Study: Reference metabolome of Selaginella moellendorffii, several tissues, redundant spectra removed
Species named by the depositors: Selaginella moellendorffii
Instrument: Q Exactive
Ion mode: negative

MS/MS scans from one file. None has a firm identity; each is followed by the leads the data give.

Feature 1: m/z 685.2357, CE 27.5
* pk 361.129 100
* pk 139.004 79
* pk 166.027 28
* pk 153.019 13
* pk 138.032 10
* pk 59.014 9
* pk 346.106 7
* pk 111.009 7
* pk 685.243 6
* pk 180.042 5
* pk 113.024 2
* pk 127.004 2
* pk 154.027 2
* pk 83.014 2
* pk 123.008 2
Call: Likely formula C31H42O17 ([M-H]-, ion C31H41O17-).
Possible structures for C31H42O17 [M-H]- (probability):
  Excelside b, CC=C1C(OC2OC(COC3OC(CO)C(O)C(O)C3O)C(O)C(O)C2O)OC=C(C(=O)OC)C1CC(=O)OCCc1ccc(O)cc1 14%
  C=CC1C(OC2OC(COC3OC(CO)C(O)C(O)C3O)C(O)C(O)C2O)OC=C(C(=O)OC)C1CC(=O)OCCc1ccc(O)cc1 4%
  not listed 82%
Fragment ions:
  59.014 C2H3O2-
  111.009 C5H3O3-
  153.019 C7H5O4-
  166.027 C8H6O4-•
  361.129 C19H21O7-
  685.243 C31H41O17- (precursor)

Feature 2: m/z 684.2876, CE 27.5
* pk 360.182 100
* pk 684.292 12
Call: Best ion formula, uncertain: C32H46NO15-.
Fragment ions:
  360.182 C20H26NO5-
  684.292 C32H46NO15- (precursor)

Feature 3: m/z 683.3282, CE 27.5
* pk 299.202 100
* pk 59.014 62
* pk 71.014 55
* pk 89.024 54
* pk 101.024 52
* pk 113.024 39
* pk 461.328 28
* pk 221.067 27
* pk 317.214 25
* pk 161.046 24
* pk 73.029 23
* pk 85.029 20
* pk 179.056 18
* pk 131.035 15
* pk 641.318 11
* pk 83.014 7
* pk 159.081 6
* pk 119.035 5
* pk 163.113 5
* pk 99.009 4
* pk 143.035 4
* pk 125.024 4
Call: Likely formula C34H52O14 ([M-H]-, ion C34H51O14-).
Fragment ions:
  59.014 C2H3O2-
  71.014 C3H3O2-
  73.029 C3H5O2-
  83.014 C4H3O2-
  85.029 C4H5O2-
  89.024 C3H5O3-
  99.009 C4H3O3-
  101.024 C4H5O3-
  113.024 C5H5O3-
  119.035 C4H7O4-
  125.024 C6H5O3-
  131.035 C5H7O4-
  143.035 C6H7O4-
  159.081 C11H11O-
  161.046 C6H9O5-
  163.113 C11H15O-
  179.056 C6H11O6-
  221.067 C8H13O7-
  299.202 C20H27O2-
  461.328 C28H45O5-
  641.318 C32H49O13- loss of C2H2O

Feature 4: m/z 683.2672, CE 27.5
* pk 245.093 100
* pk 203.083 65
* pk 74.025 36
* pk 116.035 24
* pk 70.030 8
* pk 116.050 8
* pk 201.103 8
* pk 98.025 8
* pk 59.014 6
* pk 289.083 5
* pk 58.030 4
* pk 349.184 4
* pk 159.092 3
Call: Formula candidates: C31H43N2O15- (97% of fragment height). If right, neutral C31H44N2O15, [M-H]-. If C31H43N2O15-: peaks explained: 289.083 C14H13N2O5-, 245.093 C13H13N2O3-, 203.083 C11H11N2O2-, 201.103 C12H13N2O-, 116.050 C8H6N-, 116.035 C4H6NO3-, 98.025 C4H4NO2-, 74.025 C2H4NO2-, 70.030 C3H4NO-, 59.014 C2H3O2-, 58.030 C2H4NO-. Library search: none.

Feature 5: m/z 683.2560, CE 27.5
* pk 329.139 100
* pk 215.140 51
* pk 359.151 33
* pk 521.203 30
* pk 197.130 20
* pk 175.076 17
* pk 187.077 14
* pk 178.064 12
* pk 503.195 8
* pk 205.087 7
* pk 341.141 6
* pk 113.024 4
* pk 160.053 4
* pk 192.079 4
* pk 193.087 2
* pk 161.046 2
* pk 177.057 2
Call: [M-H]- of C32H44O16; a weak lead is Clemastanin B, COc1cc(CC2COC(c3ccc(OC4OC(CO)C(O)C(O)C4O)c(OC)c3)C2CO)ccc1OC1OC(CO)C(O)C(O)C1O or something close to it. Likely class: Lignan glycosides.
Possible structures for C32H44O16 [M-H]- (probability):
  Clemastanin B, COc1cc(CC2COC(c3ccc(OC4OC(CO)C(O)C(O)C4O)c(OC)c3)C2CO)ccc1OC1OC(CO)C(O)C(O)C1O 61%
  COc1cc(CC2COCC2C(O)c2ccc(OC3OC(CO)C(O)C(O)C3O)c(OC)c2)ccc1OC1OC(CO)C(O)C(O)C1O 6%
  not listed 33%
Fragment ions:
  113.024 C5H5O3-
  175.076 C11H11O2-
  178.064 C10H10O3-•
  187.077 C12H11O2-
  205.087 C12H13O3-
  329.139 C19H21O5-
  341.141 C20H21O5-
  359.151 C20H23O6-
  503.195 C26H31O10-
  521.203 C26H33O11-

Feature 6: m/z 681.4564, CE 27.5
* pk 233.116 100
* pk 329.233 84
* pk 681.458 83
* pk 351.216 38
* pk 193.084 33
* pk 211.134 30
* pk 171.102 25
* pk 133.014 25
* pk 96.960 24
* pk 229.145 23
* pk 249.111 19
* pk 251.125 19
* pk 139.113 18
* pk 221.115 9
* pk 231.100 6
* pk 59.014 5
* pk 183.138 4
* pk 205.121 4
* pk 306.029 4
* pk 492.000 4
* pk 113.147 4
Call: Low-mass fragments fit 139.113 C9H15O-, 59.014 C2H3O2-. Formula: undetermined. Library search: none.

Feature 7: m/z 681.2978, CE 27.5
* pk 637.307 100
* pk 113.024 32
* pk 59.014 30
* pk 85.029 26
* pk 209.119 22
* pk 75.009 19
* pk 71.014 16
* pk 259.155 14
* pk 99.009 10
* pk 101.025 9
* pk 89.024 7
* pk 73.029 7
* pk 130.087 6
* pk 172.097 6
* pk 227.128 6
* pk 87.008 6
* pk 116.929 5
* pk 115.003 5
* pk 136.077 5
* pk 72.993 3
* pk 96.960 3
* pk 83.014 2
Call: Likely formula C30H50O17 ([M-H]-, ion C30H49O17-).
Fragment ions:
  59.014 C2H3O2-
  71.014 C3H3O2-
  73.029 C3H5O2-
  75.009 C2H3O3-
  85.029 C4H5O2-
  87.008 C3H3O3-
  89.024 C3H5O3-
  99.009 C4H3O3-
  101.025 C4H5O3-
  113.024 C5H5O3-
  115.003 C4H3O4-
  209.119 C12H17O3-
  227.128 C12H19O4-
  259.155 C13H23O5-
  637.307 C29H49O15- loss of CO2

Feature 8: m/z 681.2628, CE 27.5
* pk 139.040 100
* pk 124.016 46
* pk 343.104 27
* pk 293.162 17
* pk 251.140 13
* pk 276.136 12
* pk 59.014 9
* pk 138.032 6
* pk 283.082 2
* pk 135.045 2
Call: Low-mass fragments fit 139.040 C7H7O3-, 59.014 C2H3O2-. Formula candidates: C30H41N4O14- (92% of fragment height). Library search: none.

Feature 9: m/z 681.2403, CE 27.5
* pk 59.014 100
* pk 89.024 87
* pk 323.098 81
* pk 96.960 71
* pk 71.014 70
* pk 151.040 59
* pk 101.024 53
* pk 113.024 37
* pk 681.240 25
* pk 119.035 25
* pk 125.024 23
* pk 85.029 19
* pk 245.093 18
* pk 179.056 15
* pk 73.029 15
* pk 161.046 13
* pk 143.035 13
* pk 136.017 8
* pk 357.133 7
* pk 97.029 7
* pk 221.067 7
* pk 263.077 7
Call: [M-H]- of C32H42O16; a weak lead is COc1cc(C2OCC3C(c4ccc(OC5OC(COC6OC(CO)C(O)C(O)C6O)C(O)C(O)C5O)c(OC)c4)OCC23)ccc1O or something close to it.
Fragment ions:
  59.014 C2H3O2-
  71.014 C3H3O2-
  73.029 C3H5O2-
  85.029 C4H5O2-
  89.024 C3H5O3-
  97.029 C5H5O2-
  101.024 C4H5O3-
  113.024 C5H5O3-
  119.035 C4H7O4-
  125.024 C6H5O3-
  143.035 C6H7O4-
  151.040 C8H7O3-
  161.046 C6H9O5-
  179.056 C6H11O6-
  221.067 C8H13O7-
  263.077 C10H15O8-
  323.098 C12H19O10-
  681.240 C32H41O16- (precursor)

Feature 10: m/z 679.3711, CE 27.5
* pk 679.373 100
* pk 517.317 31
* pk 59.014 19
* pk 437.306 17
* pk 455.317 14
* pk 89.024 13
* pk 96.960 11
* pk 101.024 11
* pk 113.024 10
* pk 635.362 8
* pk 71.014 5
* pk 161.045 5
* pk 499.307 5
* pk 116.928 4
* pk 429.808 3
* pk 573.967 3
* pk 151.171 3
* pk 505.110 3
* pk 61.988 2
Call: [M-H]- of C36H56O12; probably Suavissimoside R1, CC1CCC2(C(=O)OC3OC(CO)C(O)C(O)C3O)CCC3(C)C(=CCC4C5(C)CC(O)C(O)C(C)(C(=O)O)C5CCC43C)C2C1(C)O or a near isomer.
Possible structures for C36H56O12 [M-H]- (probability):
  Suavissimoside R1, CC1CCC2(C(=O)OC3OC(CO)C(O)C(O)C3O)CCC3(C)C(=CCC4C5(C)CC(O)C(O)C(C)(C(=O)O)C5CCC43C)C2C1(C)O 11%
  not listed 89%
Fragment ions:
  59.014 C2H3O2-
  71.014 C3H3O2-
  89.024 C3H5O3-
  101.024 C4H5O3-
  113.024 C5H5O3-
  161.045 C6H9O5-
  437.306 C29H41O3-
  455.317 C29H43O4-
  499.307 C30H43O6-
  517.317 C30H45O7-
  679.373 C36H55O12- (precursor)

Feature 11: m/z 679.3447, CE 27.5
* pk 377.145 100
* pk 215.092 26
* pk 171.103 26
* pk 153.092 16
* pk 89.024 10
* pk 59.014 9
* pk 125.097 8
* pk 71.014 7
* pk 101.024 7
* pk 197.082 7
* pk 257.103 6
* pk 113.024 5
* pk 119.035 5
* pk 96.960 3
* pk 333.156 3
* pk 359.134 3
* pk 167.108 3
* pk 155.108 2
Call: Low-mass fragments fit 125.097 C8H13O-, 113.024 C5H5O3-, 101.024 C4H5O3-, 89.024 C3H5O3-, 71.014 C3H3O2-, 59.014 C2H3O2-. Formula candidates: C34H51N2O12- (95% of fragment height). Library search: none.

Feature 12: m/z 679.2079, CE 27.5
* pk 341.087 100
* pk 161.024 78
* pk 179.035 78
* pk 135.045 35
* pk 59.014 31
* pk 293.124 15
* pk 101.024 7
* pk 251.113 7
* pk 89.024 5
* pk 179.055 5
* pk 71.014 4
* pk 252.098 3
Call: Best ion formula, uncertain: C28H39O19-.
Fragment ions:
  59.014 C2H3O2-
  89.024 C3H5O3-
  101.024 C4H5O3-
  135.045 C8H7O2-
  161.024 C9H5O3-
  179.035 C9H7O4-
  293.124 C12H21O8-

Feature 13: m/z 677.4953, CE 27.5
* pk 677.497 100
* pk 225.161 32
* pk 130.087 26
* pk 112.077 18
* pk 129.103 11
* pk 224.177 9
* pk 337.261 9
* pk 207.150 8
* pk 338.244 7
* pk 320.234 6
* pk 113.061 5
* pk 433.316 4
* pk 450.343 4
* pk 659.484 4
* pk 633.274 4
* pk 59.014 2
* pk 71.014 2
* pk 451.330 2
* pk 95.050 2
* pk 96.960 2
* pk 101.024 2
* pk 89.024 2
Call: Neutral losses: H2O to 659.484. Low-mass fragments fit 130.087 C6H12NO2-, 129.103 C6H13N2O-, 113.061 C6H9O2-, 112.077 C6H10NO-, 101.024 C4H5O3-, 95.050 C6H7O-, 89.024 C3H5O3-, 71.014 C3H3O2-, 59.014 C2H3O2-. Formula: undetermined. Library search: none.

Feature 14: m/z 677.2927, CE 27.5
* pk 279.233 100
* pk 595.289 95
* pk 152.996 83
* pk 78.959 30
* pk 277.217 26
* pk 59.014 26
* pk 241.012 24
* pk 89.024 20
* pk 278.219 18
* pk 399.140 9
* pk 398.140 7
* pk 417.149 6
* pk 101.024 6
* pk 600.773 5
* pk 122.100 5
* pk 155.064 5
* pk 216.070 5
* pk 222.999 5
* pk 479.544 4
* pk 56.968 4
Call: Low-mass fragments fit 101.024 C4H5O3-, 89.024 C3H5O3-, 59.014 C2H3O2-. Possible markers: 89.024 (lactate). Formula: undetermined. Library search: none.

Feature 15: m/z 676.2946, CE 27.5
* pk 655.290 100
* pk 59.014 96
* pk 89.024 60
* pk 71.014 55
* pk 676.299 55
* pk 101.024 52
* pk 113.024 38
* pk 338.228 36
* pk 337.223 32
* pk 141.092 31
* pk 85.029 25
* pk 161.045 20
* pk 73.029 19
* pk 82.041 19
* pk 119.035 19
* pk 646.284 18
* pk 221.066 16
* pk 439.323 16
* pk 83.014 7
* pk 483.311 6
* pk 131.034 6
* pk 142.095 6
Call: Neutral losses: CH2O to 646.284. Low-mass fragments fit 113.024 C5H5O3-, 101.024 C4H5O3-, 89.024 C3H5O3-, 85.029 C4H5O2-, 83.014 C4H3O2-, 82.041 C3H4N3-, 73.029 C3H5O2-, 71.014 C3H3O2-, 59.014 C2H3O2-. Possible markers: 113.024 (hexuronic acid or hexose fragment), 89.024 (lactate). Formula: undetermined. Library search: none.

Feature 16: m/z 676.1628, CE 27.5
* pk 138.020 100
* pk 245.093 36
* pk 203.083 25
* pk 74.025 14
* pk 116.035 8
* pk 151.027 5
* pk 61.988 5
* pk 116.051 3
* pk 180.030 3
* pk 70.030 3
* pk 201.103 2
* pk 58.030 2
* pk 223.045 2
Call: Low-mass fragments fit 116.035 C4H6NO3-, 74.025 C2H4NO2-. Formula: undetermined. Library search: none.

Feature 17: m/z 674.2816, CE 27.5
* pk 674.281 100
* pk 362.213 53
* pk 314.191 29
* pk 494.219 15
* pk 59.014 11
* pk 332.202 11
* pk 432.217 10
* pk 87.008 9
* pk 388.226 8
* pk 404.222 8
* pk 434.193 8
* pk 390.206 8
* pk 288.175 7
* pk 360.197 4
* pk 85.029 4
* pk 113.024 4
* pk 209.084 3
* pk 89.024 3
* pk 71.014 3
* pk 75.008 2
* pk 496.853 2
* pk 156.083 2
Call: Neutral losses: C6H12O6 to 494.219. Low-mass fragments fit 113.024 C5H5O3-, 89.024 C3H5O3-, 87.008 C3H3O3-, 85.029 C4H5O2-, 71.014 C3H3O2-, 59.014 C2H3O2-. Formula: undetermined. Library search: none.

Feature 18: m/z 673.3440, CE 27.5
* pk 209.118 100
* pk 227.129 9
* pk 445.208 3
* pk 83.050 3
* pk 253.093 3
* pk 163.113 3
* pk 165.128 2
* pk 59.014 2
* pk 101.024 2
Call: Likely the lipid MGDG 24:4;O4 (C33H54O14, [M-H]-).
Fragment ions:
  209.118 C12H17O3-
  227.129 C12H19O4-

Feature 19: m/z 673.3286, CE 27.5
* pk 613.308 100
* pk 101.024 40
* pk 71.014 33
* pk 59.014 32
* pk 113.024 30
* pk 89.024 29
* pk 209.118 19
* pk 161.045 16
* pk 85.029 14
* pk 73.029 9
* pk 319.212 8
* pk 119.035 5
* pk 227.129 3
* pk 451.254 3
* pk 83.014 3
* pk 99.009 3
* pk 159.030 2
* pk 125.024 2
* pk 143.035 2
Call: Neutral losses: C2H4O2 to 613.308. Formula candidates: C29H53O17- (94% of fragment height); C42H45N2O6- (92% of fragment height). If right, neutral C28H52O15, [M+HCOO]-. If C29H53O17-: fragment formulas: 613.308 C27H49O15-, 319.212 C16H31O6-, 209.118 C12H17O3-, 161.045 C6H9O5-, 119.035 C4H7O4-, 113.024 C5H5O3-, 101.024 C4H5O3-, 89.024 C3H5O3-, 85.029 C4H5O2-, 73.029 C3H5O2-, 71.014 C3H3O2-, 59.014 C2H3O2-. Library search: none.

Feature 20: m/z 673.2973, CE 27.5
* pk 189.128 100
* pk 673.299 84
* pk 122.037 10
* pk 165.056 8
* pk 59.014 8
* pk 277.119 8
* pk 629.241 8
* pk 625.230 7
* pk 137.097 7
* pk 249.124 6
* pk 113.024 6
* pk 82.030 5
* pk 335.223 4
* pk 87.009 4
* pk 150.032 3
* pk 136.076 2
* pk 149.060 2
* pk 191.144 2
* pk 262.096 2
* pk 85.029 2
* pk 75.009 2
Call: Low-mass fragments fit 113.024 C5H5O3-, 59.014 C2H3O2-. Formula candidates: C34H45N2O12- (83% of fragment height). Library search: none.

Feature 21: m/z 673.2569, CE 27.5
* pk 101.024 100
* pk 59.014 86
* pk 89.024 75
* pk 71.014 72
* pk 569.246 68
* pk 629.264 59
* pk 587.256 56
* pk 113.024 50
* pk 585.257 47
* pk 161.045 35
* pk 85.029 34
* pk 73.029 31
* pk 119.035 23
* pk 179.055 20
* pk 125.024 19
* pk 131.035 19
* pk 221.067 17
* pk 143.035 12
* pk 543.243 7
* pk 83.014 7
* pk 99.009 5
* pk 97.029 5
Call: Likely formula C27H46O19 ([M-H]-, ion C27H45O19-).
Fragment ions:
  59.014 C2H3O2-
  71.014 C3H3O2-
  73.029 C3H5O2-
  83.014 C4H3O2-
  85.029 C4H5O2-
  89.024 C3H5O3-
  97.029 C5H5O2-
  99.009 C4H3O3-
  101.024 C4H5O3-
  113.024 C5H5O3-
  119.035 C4H7O4-
  125.024 C6H5O3-
  131.035 C5H7O4-
  143.035 C6H7O4-
  161.045 C6H9O5-
  221.067 C8H13O7-
  569.246 C24H41O15-
  587.256 C24H43O16- loss of C3H2O3

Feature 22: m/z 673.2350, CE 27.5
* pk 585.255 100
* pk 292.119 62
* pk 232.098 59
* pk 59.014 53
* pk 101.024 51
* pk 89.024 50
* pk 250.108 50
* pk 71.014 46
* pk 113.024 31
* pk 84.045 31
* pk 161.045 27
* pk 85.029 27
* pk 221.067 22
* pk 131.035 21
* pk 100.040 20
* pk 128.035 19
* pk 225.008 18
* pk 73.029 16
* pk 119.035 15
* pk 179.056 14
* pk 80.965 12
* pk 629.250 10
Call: Likely formula C30H42O17 ([M-H]-, ion C30H41O17-).
Fragment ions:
  59.014 C2H3O2-
  71.014 C3H3O2-
  73.029 C3H5O2-
  85.029 C4H5O2-
  89.024 C3H5O3-
  101.024 C4H5O3-
  113.024 C5H5O3-
  119.035 C4H7O4-
  131.035 C5H7O4-
  161.045 C6H9O5-
  179.056 C6H11O6-
  221.067 C8H13O7-
  585.255 C28H41O13- loss of C2O4
